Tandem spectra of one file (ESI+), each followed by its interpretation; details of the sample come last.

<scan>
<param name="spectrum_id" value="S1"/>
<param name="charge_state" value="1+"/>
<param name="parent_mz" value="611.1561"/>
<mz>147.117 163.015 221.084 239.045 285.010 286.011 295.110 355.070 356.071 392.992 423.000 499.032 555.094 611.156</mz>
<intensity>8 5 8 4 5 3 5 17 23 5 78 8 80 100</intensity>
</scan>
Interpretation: Mass differences fit C4H8 to 555.094. Small ions: 147.117 C11H15+. Formula: undetermined. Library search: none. Retention time: 495 s.

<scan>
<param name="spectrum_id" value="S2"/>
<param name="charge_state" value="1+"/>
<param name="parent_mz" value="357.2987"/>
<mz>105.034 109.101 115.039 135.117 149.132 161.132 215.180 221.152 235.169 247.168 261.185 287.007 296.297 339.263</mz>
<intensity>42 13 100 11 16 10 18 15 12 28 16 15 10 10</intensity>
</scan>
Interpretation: Likely formula C21H40O4 ([M+H]+, ion C21H41O4+). This scan alone may not settle the call. (p = 0.75). Retention time: 497 s.
Assigned peaks: 161.132 C12H17+; 149.132 C11H17+; 135.117 C10H15+; 115.039 C5H7O3+; 109.101 C8H13+; 105.034 C7H5O+

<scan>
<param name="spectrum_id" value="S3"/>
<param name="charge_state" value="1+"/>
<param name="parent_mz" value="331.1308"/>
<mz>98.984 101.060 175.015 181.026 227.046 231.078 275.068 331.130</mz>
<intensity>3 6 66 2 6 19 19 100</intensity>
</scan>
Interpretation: Ion formula probably C15H24O6P+. (p = 0.50). Retention time: 500 s.
Assigned peaks: 331.130 C15H24O6P+ (precursor); 275.068 C11H16O6P+; 231.078 C10H16O4P+; 227.046 C10H12O4P+; 175.015 C6H8O4P+; 101.060 C5H9O2+; 98.984 H4O4P+
Candidates for C15H23O6P [M+H]+, with the chance of each: CCCCOP(=O)(OCC1(CO)COC1)Oc1ccccc1 (in silico) 0.15; none of these 0.85

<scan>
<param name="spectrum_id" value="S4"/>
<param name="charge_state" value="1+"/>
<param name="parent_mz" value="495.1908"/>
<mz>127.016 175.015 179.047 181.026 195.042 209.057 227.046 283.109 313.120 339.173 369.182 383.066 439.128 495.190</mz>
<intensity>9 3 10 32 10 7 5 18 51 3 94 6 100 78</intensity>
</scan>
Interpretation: Mass differences fit C4H8 to 439.128. Ranked ion formulas (unconfirmed): C21H37O9P2+ (score 0.67, explains 96%). Top candidate: [M+H]+ of C21H36O9P2. Under C21H37O9P2+: assigned ions: 439.128 C17H29O9P2+, 383.066 C13H21O9P2+, 369.182 C19H30O5P+, 313.120 C15H22O5P+, 283.109 C14H20O4P+, 227.046 C10H12O4P+, 209.057 C7H14O5P+, 195.042 C6H12O5P+, 181.026 C5H10O5P+, 179.047 C6H12O4P+, 127.016 C2H8O4P+. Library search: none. Retention time: 502 s.

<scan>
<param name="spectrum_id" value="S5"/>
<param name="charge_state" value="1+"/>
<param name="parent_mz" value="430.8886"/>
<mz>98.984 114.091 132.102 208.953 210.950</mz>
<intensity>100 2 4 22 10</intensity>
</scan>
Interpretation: Reads as inorganic or metal-containing ion. (p = 0.80). Retention time: 512 s.

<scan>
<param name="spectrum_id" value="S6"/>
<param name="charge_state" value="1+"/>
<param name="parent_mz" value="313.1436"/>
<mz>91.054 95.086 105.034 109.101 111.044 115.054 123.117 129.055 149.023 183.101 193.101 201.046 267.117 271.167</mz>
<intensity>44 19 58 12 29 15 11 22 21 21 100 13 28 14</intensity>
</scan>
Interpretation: Likely formula C19H20O4 ([M+H]+, ion C19H21O4+). (p = 0.79). Retention time: 518 s.
Assigned peaks: 193.101 C15H13+; 183.101 C10H15O3+; 149.023 C8H5O3+; 129.055 C6H9O3+; 123.117 C9H15+; 115.054 C9H7+; 111.044 C6H7O2+; 109.101 C8H13+; 105.034 C7H5O+; 95.086 C7H11+; 91.054 C7H7+
Candidates for C19H20O4 [M+H]+, with the chance of each: (3-acetyloxy-1,3-diphenylpropyl) acetate, CC(=O)OC(CC(OC(C)=O)c1ccccc1)c1ccccc1 0.32; none of these 0.68

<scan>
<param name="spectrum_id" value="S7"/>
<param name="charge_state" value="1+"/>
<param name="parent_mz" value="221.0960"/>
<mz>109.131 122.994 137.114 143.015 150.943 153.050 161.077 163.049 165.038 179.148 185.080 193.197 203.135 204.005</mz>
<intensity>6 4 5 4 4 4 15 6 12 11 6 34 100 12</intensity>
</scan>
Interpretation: Ion formula C16H13O+; adduct and structure open. This scan alone may not settle the call. Much of the strong signal is not assigned to this ion. Retention time: 525 s.

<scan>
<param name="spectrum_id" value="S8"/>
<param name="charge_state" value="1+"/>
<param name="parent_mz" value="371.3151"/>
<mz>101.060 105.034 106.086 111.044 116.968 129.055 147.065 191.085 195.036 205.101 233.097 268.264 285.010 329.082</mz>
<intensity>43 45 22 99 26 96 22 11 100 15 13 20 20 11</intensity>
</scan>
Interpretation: Ion formula C22H43O4+; adduct and structure open. (p = 0.98). Retention time: 525 s.
Assigned peaks: 147.065 C6H11O4+; 129.055 C6H9O3+; 111.044 C6H7O2+; 105.034 C7H5O+; 101.060 C5H9O2+

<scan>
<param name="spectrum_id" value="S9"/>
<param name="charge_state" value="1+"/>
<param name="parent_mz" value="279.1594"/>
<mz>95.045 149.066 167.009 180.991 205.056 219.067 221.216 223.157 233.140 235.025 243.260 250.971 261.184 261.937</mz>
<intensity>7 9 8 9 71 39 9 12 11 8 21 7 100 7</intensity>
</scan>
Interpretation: Ion formula C16H23O4+; adduct and structure open. This scan alone may not settle the call. Much of the strong signal is not assigned to this ion. Retention time: 531 s.

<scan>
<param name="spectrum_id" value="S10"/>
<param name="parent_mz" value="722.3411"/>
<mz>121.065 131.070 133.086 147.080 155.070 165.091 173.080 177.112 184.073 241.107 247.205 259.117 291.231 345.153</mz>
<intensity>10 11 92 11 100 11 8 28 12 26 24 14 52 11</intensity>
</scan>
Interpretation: Small ions: 155.070 C8H11O3+, 133.086 C6H13O3+, 131.070 C6H11O3+, 121.065 C8H9O+. Often a marker: 133.086 (polyethylene glycol unit); isomers are possible. Formula: undetermined. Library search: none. Retention time: 536 s.

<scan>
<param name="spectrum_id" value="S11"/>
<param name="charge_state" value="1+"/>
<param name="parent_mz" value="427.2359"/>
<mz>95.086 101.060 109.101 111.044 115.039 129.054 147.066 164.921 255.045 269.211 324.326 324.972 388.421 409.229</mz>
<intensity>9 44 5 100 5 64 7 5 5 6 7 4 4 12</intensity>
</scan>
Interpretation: Small ions: 129.054 C6H9O3+, 111.044 C6H7O2+, 109.101 C8H13+, 101.060 C5H9O2+, 95.086 C7H11+. Ranked ion formulas (unconfirmed): C19H41O6P2+ (score 0.47, explains 58%); C22H36ClN2O4+ (score 0.19, explains 58%). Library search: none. Retention time: 554 s.

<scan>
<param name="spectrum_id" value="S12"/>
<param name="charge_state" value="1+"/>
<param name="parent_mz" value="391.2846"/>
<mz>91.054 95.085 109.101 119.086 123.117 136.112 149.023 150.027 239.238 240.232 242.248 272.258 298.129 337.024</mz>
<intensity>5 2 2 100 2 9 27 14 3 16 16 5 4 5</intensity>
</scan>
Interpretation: Likely formula C24H38O4 ([M+H]+, ion C24H39O4+). (p = 0.73). Retention time: 557 s.
Assigned peaks: 149.023 C8H5O3+; 119.086 C9H11+; 91.054 C7H7+

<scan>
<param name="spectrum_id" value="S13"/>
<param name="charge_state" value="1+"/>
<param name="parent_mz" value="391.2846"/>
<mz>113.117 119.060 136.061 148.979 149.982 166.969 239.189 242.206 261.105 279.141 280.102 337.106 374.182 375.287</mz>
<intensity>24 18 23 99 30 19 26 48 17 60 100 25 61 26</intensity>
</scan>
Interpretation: Ion formula C24H39O4+; adduct and structure open. This scan alone may not settle the call. Much of the strong signal is not assigned to this ion. Retention time: 558 s.

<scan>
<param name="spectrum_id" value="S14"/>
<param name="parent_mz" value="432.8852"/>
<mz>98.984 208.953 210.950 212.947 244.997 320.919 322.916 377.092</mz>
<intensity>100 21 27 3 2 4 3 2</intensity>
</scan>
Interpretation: Reads as inorganic or metal-containing ion. (p = 0.80). Retention time: 584 s.

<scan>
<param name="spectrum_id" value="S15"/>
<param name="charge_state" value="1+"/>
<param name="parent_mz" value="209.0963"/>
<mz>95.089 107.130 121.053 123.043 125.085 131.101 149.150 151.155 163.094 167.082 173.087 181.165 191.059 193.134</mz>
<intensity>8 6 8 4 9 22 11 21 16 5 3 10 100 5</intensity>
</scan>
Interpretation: Ion formula C15H13O+; adduct and structure open. This scan alone may not settle the call. Much of the strong signal is not assigned to this ion. Retention time: 588 s.

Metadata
Species: Homo sapiens
Acquired on: LTQ Orbitrap Velos
Preparation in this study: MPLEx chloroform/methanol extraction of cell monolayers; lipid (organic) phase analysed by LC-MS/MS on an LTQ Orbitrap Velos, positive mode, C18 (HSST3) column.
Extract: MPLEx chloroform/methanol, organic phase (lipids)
Material: cultured lung cells, lipid extract
Strain: Calu-3
Treatment: pandemic H1N1 influenza virus (Cal04)
Method: lipidomics LC-MS/MS, positive mode, C18 column, LTQ Orbitrap Velos
Time: 0 h
Title: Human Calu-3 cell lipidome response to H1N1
Keywords: omics, lipidomics, H7N9
